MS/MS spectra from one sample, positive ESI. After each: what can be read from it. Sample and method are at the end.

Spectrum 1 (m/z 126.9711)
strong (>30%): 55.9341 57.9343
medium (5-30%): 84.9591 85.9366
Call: Tentative composition C3H5Cl2O+. A better scan would help confirm this. Much of the strong signal is not assigned to this ion. Elutes at 0.8 min.

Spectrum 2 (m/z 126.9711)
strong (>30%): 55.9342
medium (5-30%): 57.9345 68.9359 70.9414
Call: Likely inorganic or metal-containing ion. Confidence 0.80. Elutes at 0.8 min.

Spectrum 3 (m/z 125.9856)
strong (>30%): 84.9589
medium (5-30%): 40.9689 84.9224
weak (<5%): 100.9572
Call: Likely inorganic or metal-containing ion. Confidence 0.65. Elutes at 0.8 min.

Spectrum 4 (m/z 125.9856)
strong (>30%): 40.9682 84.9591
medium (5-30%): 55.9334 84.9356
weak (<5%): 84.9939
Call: Likely inorganic or metal-containing ion. Confidence 0.80. Elutes at 0.8 min.

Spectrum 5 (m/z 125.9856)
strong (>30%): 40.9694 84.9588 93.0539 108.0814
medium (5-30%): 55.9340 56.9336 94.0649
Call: Likely inorganic or metal-containing ion. Confidence 0.80. Elutes at 0.8 min.

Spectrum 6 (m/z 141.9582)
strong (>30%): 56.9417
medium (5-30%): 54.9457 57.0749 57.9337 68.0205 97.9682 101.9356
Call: Likely inorganic or metal-containing ion. Confidence 0.80. Elutes at 0.8 min.

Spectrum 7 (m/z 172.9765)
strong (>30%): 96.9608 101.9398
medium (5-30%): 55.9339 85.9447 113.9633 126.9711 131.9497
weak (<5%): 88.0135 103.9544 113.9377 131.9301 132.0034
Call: Likely inorganic or metal-containing ion. Confidence 0.80. Elutes at 0.8 min.

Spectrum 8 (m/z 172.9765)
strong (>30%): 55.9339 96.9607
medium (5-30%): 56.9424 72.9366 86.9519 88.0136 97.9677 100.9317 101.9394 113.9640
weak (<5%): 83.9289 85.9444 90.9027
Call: Likely inorganic or metal-containing ion. Confidence 0.80. Elutes at 0.8 min.

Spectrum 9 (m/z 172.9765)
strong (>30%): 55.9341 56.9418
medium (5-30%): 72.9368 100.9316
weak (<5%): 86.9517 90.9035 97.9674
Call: Likely inorganic or metal-containing ion. Confidence 0.80. Elutes at 0.8 min.

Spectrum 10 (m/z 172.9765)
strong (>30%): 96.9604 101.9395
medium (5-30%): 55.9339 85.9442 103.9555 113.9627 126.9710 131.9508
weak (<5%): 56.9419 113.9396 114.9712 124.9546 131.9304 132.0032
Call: Likely inorganic or metal-containing ion. Confidence 0.80. Elutes at 0.8 min.

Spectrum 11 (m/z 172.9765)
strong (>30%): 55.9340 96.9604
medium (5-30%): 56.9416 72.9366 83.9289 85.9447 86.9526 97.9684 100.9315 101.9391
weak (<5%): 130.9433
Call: Likely inorganic or metal-containing ion. Confidence 0.80. Elutes at 0.8 min.

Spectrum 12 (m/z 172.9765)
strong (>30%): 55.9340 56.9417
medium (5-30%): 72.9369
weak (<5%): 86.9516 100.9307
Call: Likely inorganic or metal-containing ion. Confidence 0.80. Elutes at 0.8 min.

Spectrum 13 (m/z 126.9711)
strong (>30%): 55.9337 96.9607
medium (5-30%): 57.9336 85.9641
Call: Likely inorganic or metal-containing ion. Confidence 0.80. Elutes at 0.8 min.

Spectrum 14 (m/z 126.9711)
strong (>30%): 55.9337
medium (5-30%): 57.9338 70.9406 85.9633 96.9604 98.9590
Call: Likely inorganic or metal-containing ion. Confidence 0.80. Elutes at 0.8 min.

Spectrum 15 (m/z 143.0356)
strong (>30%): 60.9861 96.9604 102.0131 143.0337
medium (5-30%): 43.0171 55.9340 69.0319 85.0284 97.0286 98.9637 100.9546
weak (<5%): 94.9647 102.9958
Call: Low-mass fragments fit 97.0286 C5H5O2+, 85.0284 C4H5O2+. No confident formula. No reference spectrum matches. Elutes at 0.8 min.

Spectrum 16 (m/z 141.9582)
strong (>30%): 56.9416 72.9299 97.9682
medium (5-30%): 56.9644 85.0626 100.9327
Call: Likely inorganic or metal-containing ion. Confidence 0.80. Elutes at 0.8 min.

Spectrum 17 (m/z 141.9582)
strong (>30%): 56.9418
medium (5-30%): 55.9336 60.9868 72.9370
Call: Likely inorganic or metal-containing ion. Confidence 0.80. Elutes at 0.9 min.

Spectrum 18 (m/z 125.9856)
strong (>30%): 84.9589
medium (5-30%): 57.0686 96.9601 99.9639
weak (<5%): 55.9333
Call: Likely inorganic or metal-containing ion. Confidence 0.65. Elutes at 0.9 min.

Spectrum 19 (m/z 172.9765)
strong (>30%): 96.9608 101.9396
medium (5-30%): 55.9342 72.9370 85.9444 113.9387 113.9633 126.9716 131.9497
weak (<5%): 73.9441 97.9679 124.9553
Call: Likely inorganic or metal-containing ion. Confidence 0.80. Elutes at 0.9 min.

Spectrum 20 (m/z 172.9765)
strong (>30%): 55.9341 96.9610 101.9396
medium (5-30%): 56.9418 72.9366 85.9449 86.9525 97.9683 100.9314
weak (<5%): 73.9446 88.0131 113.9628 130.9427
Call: Likely inorganic or metal-containing ion. Confidence 0.80. Elutes at 0.9 min.

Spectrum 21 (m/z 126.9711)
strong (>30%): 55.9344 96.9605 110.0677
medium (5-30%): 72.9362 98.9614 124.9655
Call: Likely inorganic or metal-containing ion. Confidence 0.80. Elutes at 0.9 min.

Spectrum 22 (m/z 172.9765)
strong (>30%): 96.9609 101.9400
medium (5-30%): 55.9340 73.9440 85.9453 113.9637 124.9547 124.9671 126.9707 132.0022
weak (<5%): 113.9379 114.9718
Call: Likely inorganic or metal-containing ion. Confidence 0.80. Elutes at 0.9 min.

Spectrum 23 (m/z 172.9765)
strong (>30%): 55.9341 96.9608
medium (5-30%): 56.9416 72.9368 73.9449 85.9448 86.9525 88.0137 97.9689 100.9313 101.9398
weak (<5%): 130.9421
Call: Likely inorganic or metal-containing ion. Confidence 0.80. Elutes at 0.9 min.

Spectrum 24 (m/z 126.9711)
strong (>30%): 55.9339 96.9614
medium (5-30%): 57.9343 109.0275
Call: Likely inorganic or metal-containing ion. Confidence 0.80. Elutes at 0.9 min.

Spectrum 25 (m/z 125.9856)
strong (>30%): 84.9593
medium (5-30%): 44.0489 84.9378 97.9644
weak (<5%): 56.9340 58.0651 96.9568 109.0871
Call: Likely inorganic or metal-containing ion. Confidence 0.80. Elutes at 0.9 min.

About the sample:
Source: Aspergillus section Flavi
MS platform: Agilent Quadrupole Time-of-Flight LC/MS
Extract: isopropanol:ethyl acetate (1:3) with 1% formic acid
Time: 7 days
Medium: Czapek yeast agar (CYA)
Material: agar culture plugs
Title: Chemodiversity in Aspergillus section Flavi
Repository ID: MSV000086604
